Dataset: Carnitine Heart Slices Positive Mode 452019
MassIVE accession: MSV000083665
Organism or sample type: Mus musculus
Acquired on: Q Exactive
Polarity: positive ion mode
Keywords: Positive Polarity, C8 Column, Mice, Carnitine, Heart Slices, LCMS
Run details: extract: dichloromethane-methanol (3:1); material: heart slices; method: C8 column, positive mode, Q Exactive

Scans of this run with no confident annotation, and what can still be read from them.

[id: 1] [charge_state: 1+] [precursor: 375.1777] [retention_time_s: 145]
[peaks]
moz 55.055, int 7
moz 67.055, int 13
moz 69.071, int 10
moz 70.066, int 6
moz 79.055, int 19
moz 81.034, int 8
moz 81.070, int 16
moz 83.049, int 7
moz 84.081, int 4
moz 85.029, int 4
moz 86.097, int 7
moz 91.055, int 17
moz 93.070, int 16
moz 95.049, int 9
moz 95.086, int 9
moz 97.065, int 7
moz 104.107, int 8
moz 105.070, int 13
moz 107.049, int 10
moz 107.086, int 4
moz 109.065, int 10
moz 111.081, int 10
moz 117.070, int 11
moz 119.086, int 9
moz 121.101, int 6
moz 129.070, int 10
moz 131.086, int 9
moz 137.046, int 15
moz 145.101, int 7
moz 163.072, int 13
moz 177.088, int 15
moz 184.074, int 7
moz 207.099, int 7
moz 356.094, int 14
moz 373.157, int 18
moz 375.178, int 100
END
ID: Fragments with one fitting formula: 93.070 C7H9+, 91.055 C7H7+, 79.055 C6H7+. Commonly read as 91.055 (benzyl or tropylium), though other structures fit. No formula scored well. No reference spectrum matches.

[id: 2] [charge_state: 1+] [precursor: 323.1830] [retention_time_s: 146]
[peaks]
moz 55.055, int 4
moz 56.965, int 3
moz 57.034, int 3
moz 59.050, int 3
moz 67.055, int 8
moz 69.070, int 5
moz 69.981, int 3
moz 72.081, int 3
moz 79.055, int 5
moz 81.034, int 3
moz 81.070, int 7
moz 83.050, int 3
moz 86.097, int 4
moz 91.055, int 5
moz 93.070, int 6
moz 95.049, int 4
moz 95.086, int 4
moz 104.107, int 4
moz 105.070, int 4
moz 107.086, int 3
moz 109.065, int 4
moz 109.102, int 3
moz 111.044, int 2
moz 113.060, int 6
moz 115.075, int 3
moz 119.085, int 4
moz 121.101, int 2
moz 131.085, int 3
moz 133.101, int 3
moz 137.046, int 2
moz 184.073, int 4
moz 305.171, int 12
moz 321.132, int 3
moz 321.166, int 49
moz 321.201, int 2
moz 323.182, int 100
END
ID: Tentative composition C16H28NaO5+. Another ion of the same compound would help confirm this.

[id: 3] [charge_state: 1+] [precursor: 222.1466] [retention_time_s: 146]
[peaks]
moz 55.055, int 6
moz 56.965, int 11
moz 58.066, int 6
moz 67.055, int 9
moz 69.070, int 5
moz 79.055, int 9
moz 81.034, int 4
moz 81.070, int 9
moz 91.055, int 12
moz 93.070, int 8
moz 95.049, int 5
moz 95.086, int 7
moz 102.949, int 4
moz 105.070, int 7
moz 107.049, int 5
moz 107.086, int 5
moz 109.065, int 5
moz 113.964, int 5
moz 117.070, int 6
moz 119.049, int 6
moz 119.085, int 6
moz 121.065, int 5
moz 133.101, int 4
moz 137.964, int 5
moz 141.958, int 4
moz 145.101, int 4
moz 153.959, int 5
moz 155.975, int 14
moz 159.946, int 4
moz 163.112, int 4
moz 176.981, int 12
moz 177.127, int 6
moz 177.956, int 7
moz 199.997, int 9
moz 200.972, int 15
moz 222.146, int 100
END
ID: Composition C11H21NNaO2+; not identified further. Another ion of the same compound would help confirm this.

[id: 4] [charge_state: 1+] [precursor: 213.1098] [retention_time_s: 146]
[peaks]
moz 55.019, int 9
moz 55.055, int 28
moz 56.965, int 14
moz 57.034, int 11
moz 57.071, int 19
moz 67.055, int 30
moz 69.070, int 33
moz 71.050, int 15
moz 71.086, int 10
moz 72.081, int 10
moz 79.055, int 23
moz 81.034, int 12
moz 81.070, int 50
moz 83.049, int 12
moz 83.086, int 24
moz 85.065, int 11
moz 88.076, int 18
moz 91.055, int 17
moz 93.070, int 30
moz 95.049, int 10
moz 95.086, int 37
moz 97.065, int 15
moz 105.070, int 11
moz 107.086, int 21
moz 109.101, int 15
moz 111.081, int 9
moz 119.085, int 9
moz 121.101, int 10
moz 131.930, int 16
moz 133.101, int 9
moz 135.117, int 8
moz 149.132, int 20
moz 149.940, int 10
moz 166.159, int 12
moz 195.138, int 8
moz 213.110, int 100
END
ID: Fragments with one fitting formula: 83.086 C6H11+, 69.070 C5H9+, 55.055 C4H7+. No formula scored well. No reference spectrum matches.

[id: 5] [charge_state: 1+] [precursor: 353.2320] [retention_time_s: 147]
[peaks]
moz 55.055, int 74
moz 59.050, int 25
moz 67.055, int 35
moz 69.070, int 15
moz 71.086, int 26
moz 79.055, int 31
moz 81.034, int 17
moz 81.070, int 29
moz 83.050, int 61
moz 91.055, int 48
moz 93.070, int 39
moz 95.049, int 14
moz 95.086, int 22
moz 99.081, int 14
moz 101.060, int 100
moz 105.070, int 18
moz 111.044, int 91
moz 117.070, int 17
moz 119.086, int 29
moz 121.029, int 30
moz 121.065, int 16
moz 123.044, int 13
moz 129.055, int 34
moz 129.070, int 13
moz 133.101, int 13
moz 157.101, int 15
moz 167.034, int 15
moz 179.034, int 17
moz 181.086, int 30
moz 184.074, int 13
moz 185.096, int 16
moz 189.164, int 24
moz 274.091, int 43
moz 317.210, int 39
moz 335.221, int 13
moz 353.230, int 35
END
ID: Assigned ions: 111.044 C6H7O2+, 101.060 C5H9O2+. Tentatively PGI2, CCCCCC(O)C=CC1C(O)CC2OC(=CCCCC(=O)O)CC21 or a related isomer (C20H32O5, [M+H]+).
Ranked candidates: 6-keto-PGF1a, CCCCCC(O)C=CC1C(O)CC(O)C1CC(=O)CCCCC(=O)O as [M+H-H2O]+, p=0.30 | PGI2, CCCCCC(O)C=CC1C(O)CC2OC(=CCCCC(=O)O)CC21 as [M+H]+, p=0.19 | other, p=0.51

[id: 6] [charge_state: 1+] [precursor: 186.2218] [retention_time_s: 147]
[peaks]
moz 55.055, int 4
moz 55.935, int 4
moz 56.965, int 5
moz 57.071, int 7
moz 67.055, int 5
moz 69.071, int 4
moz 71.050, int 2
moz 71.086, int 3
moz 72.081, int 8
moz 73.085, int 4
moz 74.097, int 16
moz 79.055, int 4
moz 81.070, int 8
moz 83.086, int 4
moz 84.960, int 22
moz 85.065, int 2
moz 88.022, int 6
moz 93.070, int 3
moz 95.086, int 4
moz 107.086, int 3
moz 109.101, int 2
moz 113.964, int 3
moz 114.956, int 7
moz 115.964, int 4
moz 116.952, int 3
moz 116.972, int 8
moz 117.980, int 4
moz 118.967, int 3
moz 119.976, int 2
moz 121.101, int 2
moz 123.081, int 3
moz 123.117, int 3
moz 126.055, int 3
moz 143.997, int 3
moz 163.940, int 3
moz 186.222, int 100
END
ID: Fragments: 74.097 C4H12N+, 72.081 C4H10N+. Tentative composition C12H28N+.

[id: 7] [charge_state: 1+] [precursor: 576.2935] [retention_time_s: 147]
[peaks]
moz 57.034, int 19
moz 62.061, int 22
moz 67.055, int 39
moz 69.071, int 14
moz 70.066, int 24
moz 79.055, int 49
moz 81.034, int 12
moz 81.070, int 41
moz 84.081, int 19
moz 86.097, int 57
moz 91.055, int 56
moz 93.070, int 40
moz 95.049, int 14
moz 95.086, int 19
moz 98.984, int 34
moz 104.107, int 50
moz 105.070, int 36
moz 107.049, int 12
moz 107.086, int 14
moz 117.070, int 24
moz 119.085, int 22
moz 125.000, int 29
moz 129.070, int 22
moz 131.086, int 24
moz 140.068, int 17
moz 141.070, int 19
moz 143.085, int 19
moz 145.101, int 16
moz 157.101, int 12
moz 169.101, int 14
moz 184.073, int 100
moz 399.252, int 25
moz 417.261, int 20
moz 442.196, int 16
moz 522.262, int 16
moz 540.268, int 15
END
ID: Precursor loses 3 H2O to 522.262. Formula candidates: C27H47NO10P+ (score 0.57, explains 100%); C32H43NNaO7+ (score 0.13, explains 100%). The first would be C27H46NO10P as [M+H]+. Assuming C27H47NO10P+: peaks explained: 184.073 C5H15NO4P+, 104.107 C5H14NO+, 91.055 C7H7+, 86.097 C5H12N+, 81.070 C6H9+, 79.055 C6H7+. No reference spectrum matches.

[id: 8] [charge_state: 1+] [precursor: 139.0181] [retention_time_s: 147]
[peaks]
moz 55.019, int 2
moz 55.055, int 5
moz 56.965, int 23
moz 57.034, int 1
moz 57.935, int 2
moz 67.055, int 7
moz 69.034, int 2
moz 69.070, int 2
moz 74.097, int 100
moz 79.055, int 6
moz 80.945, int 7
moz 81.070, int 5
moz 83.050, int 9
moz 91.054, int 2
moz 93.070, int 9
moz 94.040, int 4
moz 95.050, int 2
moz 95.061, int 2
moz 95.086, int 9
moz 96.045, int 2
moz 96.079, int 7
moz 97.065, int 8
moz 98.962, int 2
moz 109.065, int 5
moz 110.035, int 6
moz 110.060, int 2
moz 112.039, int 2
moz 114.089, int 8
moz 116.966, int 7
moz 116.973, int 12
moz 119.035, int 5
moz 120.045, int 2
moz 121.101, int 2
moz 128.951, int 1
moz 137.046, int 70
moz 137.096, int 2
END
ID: Likely inorganic or metal-containing ion. A better scan would help confirm this.

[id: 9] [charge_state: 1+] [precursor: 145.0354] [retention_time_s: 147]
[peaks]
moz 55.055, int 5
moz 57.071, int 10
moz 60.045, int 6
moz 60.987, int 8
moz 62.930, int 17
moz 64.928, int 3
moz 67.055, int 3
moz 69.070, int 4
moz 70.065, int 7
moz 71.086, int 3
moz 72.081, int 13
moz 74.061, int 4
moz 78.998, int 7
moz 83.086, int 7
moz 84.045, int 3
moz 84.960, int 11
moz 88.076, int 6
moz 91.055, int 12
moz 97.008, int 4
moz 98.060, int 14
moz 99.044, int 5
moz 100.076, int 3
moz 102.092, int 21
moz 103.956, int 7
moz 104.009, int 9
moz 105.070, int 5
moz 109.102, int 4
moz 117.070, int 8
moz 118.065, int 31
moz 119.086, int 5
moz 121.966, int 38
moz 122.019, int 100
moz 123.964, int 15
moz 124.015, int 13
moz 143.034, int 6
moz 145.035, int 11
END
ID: No formula scored well. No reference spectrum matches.

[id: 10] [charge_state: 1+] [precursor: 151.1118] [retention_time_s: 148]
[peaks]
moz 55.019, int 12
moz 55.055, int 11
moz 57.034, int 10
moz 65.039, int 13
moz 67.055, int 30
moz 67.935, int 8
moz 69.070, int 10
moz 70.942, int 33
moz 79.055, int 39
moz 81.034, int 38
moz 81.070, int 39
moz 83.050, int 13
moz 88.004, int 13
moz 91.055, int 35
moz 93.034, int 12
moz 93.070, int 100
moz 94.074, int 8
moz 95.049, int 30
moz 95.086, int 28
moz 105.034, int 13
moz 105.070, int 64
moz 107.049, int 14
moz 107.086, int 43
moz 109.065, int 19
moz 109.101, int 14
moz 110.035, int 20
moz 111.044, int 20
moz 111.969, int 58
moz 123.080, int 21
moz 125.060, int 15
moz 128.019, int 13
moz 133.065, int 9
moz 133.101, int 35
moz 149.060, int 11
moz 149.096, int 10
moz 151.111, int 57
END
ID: Precursor loses H2O to 133.101, C2H4 to 123.080, C2H6O to 105.070, C4H8 to 95.049. Fragment formulas: 107.086 C8H11+, 105.070 C8H9+, 93.070 C7H9+. Ion C10H15O+, likely [M+H]+ of C10H14O; structure open.

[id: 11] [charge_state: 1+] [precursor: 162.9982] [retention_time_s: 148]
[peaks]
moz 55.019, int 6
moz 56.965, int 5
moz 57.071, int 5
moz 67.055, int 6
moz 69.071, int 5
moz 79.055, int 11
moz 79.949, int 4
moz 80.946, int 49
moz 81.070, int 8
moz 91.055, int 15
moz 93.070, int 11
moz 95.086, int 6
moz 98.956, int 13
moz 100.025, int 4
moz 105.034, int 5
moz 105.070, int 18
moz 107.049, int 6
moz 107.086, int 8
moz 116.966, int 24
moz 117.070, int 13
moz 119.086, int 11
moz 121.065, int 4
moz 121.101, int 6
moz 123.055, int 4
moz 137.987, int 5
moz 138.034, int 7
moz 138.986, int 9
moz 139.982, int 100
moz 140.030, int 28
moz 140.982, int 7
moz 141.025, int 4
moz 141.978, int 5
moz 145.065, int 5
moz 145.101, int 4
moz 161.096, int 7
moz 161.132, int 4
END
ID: Likely inorganic or metal-containing ion. A better scan would help confirm this.

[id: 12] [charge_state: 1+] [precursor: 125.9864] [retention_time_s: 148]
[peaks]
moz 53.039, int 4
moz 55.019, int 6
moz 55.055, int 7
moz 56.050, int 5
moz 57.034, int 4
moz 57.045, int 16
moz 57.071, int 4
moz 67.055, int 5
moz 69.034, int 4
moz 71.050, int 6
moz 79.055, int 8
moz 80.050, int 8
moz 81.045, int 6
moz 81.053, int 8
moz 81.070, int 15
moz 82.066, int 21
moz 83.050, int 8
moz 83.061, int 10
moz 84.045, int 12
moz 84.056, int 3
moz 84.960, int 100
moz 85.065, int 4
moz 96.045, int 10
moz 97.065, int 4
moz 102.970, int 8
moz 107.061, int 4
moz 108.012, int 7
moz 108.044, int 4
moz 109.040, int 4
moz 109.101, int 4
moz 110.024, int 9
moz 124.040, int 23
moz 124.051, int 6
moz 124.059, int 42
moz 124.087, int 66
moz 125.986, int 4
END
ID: No formula scored well. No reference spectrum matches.

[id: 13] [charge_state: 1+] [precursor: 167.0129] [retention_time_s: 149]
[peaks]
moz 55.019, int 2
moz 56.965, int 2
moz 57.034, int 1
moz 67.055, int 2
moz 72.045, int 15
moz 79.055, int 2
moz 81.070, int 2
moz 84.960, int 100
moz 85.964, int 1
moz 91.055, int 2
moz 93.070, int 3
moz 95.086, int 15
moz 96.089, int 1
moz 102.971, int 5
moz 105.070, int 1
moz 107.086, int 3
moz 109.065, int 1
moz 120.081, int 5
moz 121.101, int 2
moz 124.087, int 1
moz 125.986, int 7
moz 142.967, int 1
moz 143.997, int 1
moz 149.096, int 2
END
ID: Fragments with one fitting formula: 72.045 C3H6NO+. No formula scored well. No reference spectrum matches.

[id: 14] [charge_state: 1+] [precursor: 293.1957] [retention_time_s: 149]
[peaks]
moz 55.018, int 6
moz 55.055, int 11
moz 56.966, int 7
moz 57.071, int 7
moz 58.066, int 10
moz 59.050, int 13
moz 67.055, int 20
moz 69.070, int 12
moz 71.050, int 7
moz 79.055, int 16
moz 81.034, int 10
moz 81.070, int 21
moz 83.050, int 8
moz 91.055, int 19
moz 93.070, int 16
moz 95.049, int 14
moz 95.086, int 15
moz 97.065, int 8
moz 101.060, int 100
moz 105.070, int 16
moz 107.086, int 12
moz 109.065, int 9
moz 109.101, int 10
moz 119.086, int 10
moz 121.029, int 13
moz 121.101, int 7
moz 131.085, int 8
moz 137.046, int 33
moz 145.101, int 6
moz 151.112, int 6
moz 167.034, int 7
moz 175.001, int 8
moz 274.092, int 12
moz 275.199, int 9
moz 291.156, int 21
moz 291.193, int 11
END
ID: Ion C14H29O6+, likely [M+H]+ of C14H28O6; structure open. A better scan would help confirm this.

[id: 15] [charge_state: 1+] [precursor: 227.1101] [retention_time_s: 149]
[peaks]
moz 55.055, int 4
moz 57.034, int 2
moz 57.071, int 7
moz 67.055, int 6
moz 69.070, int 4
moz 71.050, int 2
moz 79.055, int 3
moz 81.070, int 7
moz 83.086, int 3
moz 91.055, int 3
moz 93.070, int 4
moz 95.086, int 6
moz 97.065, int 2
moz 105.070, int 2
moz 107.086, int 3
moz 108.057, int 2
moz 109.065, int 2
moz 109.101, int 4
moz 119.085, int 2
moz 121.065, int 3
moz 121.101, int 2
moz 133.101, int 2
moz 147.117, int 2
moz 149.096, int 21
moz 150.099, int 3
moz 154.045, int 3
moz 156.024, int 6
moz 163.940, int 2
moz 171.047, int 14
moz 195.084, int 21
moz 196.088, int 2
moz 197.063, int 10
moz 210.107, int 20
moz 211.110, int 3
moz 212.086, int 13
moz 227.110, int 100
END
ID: Precursor loses CH4O to 195.084, C4H8 to 171.047. Main product ions: 195.084 C11H15OS+, 149.096 C10H13O+. Tentative composition C12H19O2S+.

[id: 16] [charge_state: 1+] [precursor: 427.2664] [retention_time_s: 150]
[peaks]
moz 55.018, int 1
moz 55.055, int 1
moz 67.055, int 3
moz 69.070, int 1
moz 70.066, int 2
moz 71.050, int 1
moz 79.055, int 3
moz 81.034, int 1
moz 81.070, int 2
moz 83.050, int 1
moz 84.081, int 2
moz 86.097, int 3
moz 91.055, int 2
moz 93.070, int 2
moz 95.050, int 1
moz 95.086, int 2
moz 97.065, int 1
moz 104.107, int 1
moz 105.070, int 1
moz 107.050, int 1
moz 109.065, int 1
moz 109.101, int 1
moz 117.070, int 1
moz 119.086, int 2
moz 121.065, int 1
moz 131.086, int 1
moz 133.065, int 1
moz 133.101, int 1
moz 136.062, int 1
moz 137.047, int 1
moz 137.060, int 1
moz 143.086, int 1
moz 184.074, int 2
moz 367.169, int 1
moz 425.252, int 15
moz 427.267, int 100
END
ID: Fragments with one fitting formula: 86.097 C5H12N+, 79.055 C6H7+, 67.055 C5H7+. No formula scored well. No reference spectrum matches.
